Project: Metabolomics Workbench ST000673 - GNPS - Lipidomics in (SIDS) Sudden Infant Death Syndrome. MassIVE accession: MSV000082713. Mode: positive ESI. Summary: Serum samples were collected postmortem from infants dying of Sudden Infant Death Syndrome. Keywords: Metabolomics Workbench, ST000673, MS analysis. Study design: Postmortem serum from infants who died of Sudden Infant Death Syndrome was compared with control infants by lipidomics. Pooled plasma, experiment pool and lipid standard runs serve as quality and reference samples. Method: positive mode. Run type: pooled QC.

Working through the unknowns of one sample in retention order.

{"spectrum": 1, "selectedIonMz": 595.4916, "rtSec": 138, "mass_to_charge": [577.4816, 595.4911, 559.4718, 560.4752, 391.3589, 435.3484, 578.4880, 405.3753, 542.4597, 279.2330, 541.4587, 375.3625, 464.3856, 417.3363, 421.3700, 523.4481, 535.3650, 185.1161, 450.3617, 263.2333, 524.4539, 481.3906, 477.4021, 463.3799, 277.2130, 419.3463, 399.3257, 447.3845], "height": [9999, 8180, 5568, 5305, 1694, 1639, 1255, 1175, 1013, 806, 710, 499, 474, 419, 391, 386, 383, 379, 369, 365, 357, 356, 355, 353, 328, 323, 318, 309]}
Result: Likely formula C36H66O6 ([M+H]+, ion C36H67O6+).
Fragment ions: 279.2330: C18H31O2+ | 375.3625: C26H47O+ | 391.3589: C26H47O2+ | 405.3753: C27H49O2+ | 435.3484: C27H47O4+ | 559.4718: C36H63O4+ | 577.4816: C36H65O5+ | 578.4880: C36H66O5+• | 595.4911: precursor

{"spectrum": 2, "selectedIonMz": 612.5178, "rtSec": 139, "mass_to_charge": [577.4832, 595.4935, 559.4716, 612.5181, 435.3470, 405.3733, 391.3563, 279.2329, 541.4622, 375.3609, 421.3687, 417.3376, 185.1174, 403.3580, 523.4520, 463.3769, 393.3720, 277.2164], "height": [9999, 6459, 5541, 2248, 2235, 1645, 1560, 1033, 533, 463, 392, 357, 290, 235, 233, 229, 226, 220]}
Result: Likely formula C36H66O6 ([M+NH4]+, ion C36H70NO6+).
Fragment ions: 279.2329: C18H31O2+ | 375.3609: C26H47O+ | 391.3563: C26H47O2+ | 405.3733: C27H49O2+ | 541.4622: C36H61O3+ | 559.4716: C36H63O4+ | 577.4832: C36H65O5+ | 595.4935: C36H67O6+ | 612.5181: precursor

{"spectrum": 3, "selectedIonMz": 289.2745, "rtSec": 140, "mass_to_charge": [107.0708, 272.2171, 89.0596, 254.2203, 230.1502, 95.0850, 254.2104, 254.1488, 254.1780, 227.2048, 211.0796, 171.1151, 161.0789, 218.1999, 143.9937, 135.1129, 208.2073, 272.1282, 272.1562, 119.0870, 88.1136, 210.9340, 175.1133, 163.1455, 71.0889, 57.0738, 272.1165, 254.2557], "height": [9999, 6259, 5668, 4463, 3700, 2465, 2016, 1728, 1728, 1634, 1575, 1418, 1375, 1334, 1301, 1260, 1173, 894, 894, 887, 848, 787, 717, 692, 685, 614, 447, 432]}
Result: Small ions: 107.0708 C4H11O3+, 89.0596 C4H9O2+. Commonly read as 89.0596 (polyethylene glycol unit), though other structures fit.

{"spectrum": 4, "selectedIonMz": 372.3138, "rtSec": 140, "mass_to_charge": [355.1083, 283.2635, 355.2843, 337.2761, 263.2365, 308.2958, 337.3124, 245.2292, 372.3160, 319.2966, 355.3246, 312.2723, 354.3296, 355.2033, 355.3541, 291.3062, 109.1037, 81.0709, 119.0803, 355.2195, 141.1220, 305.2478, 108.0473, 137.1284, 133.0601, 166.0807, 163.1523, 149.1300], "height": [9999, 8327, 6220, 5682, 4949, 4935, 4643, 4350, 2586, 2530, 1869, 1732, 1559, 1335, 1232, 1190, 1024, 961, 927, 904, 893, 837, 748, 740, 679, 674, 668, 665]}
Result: Mass differences fit H2O + NH3 to 337.2761. Small ions: 81.0709 C6H9+.

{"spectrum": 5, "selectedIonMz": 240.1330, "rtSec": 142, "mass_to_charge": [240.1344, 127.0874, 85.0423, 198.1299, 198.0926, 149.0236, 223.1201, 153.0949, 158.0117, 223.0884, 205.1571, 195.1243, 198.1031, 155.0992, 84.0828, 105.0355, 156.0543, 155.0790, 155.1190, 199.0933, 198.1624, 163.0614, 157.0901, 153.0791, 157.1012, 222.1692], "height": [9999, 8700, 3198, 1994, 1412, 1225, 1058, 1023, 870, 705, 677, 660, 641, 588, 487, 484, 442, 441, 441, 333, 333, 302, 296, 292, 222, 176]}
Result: Small ions: 155.1190 C8H15N2O+, 127.0874 C6H11N2O+.

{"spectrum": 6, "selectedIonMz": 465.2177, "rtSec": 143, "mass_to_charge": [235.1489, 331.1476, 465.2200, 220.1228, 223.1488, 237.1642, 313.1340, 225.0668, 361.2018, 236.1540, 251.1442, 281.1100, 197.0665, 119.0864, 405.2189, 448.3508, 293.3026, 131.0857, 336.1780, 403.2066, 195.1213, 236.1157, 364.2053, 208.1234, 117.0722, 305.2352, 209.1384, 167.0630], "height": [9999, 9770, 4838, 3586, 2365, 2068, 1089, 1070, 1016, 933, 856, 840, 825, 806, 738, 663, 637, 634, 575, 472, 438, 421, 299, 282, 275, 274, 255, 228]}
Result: Small ions: 131.0857 C10H11+, 119.0864 C9H11+.

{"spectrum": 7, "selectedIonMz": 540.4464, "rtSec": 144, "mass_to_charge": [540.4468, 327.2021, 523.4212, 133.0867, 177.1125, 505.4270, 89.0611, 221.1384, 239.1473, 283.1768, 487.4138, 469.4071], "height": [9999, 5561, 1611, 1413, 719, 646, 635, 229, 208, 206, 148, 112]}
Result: Likely formula C28H58O8 ([M+NH4]+, ion C28H62NO8+).
Candidates for C28H58O8 [M+NH4]+, with the chance of each: CCCCCCCCCCCCCCOCCOCCOCCOCCOCCOCCOCCO 26% | CCCCCCCCCCCCC(C)OCCOCCOCCOCCOCCOCCOCCO (in silico) 6% | not listed 68%
Fragment ions: 327.2021: C14H31O8+ | 523.4212: C28H59O8+ | 540.4468: precursor

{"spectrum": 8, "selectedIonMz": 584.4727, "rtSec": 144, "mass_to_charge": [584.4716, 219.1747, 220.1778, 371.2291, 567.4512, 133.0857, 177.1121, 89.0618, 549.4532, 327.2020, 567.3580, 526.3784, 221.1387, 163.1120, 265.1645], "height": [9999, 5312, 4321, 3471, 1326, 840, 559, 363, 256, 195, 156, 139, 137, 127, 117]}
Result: Likely CCCCCCCCCCCCCCOCCOCCOCCOCCOCCOCCOCCOCCO or a close isomer (C30H62O9, [M+NH4]+).
Candidates for C30H62O9 [M+NH4]+, with the chance of each: CCCCCCCCCCCCCCOCCOCCOCCOCCOCCOCCOCCOCCO 73% | not listed 27%
Fragment ions: 133.0857: C6H13O3+ | 177.1121: C8H17O4+ | 219.1747: C15H23O+ | 371.2291: C16H35O9+ | 584.4716: precursor

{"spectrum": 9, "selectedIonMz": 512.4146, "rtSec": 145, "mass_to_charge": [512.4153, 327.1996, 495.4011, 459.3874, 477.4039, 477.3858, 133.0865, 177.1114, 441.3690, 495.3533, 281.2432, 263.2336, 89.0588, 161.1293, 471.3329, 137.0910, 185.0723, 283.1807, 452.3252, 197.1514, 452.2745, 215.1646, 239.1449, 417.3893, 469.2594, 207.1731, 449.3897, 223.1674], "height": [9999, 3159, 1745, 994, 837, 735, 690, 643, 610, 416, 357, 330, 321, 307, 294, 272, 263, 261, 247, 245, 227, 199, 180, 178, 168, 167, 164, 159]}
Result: Tentative composition C26H58NO8+. A better scan would help confirm this.

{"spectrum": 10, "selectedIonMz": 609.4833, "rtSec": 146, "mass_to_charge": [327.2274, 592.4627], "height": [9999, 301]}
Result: Tentative formulas, best first: C35H65N2O6+ 0.10.

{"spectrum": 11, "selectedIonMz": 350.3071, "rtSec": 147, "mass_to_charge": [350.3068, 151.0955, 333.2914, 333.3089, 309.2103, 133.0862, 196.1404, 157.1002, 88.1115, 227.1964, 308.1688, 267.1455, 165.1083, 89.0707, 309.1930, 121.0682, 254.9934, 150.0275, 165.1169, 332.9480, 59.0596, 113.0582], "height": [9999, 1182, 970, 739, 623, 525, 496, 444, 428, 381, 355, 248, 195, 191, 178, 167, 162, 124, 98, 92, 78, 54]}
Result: Tentative composition C22H40NO2+. A better scan would help confirm this.

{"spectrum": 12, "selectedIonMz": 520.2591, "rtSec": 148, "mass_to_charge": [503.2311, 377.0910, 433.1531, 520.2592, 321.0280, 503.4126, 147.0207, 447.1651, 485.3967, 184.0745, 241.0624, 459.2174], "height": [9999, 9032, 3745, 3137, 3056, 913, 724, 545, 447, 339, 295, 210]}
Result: Mass differences fit NH3 to 503.2311. Tentative formulas, best first: C28H39KN3O4+ 0.86. The first would be C28H39N3O4 as [M+K]+. Assuming C28H39KN3O4+: peaks explained: 503.2311 C28H36KN2O4+, 433.1531 C23H26KN2O4+, 377.0910 C19H18KN2O4+, 321.0280 C15H10KN2O4+, 147.0207 C7H8KO+.

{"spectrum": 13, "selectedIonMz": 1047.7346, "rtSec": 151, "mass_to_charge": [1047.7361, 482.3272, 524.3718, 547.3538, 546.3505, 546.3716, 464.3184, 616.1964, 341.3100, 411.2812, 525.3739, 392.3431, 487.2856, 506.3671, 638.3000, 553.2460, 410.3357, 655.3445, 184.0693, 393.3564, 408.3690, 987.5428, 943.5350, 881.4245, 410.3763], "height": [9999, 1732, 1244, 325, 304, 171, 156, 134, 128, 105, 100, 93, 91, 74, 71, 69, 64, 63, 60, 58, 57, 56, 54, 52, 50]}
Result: Ion formula C52H109N2O14P2+; adduct and structure open.

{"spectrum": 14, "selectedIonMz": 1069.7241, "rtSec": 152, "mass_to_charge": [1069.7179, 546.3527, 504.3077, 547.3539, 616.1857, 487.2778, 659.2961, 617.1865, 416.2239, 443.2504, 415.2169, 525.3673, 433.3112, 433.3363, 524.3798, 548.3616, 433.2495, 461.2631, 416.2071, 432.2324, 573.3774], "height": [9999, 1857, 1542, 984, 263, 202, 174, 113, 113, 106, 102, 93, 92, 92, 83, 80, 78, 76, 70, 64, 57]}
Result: Tentative composition C52H108N2NaO14P2+. Another ion of the same compound would help confirm this.

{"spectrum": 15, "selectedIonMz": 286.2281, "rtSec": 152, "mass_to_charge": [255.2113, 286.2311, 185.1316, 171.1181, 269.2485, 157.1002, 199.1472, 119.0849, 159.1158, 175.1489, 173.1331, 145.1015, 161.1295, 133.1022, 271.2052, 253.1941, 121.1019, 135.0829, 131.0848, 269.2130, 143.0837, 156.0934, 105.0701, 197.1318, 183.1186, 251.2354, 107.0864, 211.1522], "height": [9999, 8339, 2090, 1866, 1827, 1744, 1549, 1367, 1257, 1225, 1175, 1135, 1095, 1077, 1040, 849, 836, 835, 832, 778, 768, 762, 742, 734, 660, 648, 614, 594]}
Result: Small ions: 173.1331 C13H17+, 171.1181 C13H15+, 145.1015 C11H13+, 133.1022 C10H13+, 121.1019 C9H13+, 119.0849 C9H11+, 107.0864 C8H11+, 105.0701 C8H9+.
